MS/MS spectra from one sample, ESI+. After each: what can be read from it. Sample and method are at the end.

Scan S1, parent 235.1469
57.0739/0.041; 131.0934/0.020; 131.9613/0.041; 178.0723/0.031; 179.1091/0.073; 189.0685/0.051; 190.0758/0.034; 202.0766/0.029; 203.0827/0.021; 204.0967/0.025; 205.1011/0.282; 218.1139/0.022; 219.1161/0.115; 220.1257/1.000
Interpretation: Formula candidates: C10H23N2O2S+, score 0.08. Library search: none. Observed at 110 s.

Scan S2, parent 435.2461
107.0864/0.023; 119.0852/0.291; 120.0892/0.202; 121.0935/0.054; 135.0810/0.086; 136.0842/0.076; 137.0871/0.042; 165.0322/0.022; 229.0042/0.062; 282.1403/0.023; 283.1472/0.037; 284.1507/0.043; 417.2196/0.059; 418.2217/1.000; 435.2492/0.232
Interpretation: Small ions: 135.0810 C9H11O+, 119.0852 C9H11+. Formula: undetermined. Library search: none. Observed at 37 s.

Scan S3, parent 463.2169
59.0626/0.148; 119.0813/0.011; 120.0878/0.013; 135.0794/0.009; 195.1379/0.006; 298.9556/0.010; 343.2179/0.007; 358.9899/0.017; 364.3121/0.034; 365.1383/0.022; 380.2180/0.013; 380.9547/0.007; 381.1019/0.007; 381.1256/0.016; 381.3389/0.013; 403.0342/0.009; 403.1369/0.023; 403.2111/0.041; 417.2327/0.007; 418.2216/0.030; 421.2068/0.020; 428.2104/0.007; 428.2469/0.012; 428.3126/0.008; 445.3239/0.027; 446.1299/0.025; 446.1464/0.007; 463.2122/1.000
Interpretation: Neutral losses: C2H2O to 421.2068. Small ions: 119.0813 C4H11N2O2+. Formula: undetermined. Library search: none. Observed at 55 s.

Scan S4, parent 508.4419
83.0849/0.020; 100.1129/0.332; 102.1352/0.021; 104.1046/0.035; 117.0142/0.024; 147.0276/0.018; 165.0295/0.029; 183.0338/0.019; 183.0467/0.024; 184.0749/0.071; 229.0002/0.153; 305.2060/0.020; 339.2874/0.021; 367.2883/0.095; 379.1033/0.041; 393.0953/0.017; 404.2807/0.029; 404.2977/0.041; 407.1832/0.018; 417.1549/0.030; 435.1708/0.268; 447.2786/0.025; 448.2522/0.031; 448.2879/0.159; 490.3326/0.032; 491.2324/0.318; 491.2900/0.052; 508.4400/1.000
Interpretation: Small ions: 100.1129 C6H14N+, 83.0849 C6H11+. Formula: undetermined. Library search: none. Observed at 113 s.

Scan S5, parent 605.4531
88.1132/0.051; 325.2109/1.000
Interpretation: Small ions: 88.1132 C5H14N+. Formula candidates: C35H61N2O6+, score 0.14. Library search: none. Observed at 114 s.

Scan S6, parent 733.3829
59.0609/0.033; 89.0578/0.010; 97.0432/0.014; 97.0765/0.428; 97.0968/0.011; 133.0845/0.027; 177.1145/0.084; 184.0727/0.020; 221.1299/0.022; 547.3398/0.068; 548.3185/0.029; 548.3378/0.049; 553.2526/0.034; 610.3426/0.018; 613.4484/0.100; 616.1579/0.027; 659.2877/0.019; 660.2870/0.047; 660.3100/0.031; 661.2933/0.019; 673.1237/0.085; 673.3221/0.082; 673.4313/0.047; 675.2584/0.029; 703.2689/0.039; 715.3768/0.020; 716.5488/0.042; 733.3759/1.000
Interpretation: Small ions: 97.0765 C5H9N2+, 59.0609 C2H7N2+. Formula: undetermined. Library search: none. Observed at 155 s.

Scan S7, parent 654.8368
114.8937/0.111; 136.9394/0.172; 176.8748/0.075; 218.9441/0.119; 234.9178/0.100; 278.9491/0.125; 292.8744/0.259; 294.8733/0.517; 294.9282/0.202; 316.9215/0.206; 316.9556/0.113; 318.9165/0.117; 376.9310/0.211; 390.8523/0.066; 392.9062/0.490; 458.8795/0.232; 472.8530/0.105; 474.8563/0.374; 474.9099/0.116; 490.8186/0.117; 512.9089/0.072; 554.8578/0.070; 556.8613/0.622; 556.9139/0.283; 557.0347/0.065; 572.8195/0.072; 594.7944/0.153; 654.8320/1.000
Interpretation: Reads as inorganic or metal-containing ion. Estimated probability 0.80. Observed at 25 s.

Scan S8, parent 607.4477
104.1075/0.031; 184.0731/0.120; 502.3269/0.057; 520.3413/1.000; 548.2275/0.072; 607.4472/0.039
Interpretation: Formula candidates: C38H59N2O4+, score 0.09. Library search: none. Observed at 75 s.

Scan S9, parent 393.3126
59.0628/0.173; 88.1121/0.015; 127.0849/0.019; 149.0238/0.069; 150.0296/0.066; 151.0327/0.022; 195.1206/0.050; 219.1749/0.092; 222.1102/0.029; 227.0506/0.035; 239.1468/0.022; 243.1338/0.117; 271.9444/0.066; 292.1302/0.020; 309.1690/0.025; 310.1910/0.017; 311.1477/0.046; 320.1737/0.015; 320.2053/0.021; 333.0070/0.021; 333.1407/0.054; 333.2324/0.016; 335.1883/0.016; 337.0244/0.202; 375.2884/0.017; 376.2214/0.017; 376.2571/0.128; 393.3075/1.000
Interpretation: Small ions: 150.0296 C6H4N3O2+, 88.1121 C5H14N+. Formula: undetermined. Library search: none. Observed at 55 s.

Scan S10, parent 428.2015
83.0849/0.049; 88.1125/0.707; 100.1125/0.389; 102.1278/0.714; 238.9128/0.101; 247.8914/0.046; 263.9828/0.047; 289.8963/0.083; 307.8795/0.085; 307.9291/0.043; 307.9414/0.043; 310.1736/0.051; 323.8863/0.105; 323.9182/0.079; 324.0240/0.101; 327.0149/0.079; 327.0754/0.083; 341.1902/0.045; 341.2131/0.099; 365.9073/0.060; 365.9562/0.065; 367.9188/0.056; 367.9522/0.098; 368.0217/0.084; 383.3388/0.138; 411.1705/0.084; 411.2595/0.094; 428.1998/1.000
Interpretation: Small ions: 102.1278 C6H16N+, 100.1125 C6H14N+, 88.1125 C5H14N+. Formula: undetermined. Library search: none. Observed at 7 s.

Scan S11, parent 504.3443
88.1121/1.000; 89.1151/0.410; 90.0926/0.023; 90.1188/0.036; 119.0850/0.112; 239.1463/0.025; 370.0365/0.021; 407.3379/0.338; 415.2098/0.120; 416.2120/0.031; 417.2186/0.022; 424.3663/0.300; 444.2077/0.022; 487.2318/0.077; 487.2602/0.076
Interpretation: Small ions: 119.0850 C9H11+, 88.1121 C5H14N+. Formula: undetermined. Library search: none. Observed at 42 s.

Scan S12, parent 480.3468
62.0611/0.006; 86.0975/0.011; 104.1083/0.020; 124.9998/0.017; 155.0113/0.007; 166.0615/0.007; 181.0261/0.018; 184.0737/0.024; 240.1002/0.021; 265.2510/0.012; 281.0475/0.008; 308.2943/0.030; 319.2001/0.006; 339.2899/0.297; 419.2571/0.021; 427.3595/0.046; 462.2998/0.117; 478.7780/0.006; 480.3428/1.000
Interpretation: Tentative composition C24H51NO6P+. Estimated probability 0.57. Observed at 110 s.

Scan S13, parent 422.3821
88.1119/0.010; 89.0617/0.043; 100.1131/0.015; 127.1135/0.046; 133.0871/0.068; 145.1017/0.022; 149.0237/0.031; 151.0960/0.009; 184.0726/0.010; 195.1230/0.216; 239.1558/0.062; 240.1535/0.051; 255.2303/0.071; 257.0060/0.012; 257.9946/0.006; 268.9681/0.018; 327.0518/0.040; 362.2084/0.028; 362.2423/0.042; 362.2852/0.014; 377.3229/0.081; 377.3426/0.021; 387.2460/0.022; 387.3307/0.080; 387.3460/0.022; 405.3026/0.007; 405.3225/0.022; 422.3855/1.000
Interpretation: Neutral losses: H2O + NH3 to 387.3460, C2H7N to 377.3229. Small ions: 145.1017 C11H13+, 133.0871 C6H13O3+, 100.1131 C6H14N+. Formula: undetermined. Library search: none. Observed at 125 s.

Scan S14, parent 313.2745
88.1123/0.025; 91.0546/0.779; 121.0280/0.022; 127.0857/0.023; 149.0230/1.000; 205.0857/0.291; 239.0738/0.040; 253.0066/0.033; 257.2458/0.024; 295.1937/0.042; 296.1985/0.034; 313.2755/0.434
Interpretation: Tentative composition C19H37O3+. Another ion of the same compound would help confirm this. Observed at 164 s.

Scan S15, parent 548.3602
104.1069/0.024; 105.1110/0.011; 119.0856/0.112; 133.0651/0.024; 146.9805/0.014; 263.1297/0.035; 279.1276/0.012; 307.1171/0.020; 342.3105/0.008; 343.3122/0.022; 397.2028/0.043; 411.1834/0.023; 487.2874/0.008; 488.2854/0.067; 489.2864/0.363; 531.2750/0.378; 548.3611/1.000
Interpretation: Neutral losses: C3H9N to 489.2864. Composition C26H54NNaO7P+; not identified further. What was isolated is the M+2 isotope of that ion. Estimated probability 0.90. Observed at 136 s.

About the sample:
Sample origin: Rattus norvegicus
This injection: treatment: 8 weeks exercise training; strain: low responder to training (LRT); sex: Female; material: plasma; method: RP LC-QTOF; time: 106 week of age
Title: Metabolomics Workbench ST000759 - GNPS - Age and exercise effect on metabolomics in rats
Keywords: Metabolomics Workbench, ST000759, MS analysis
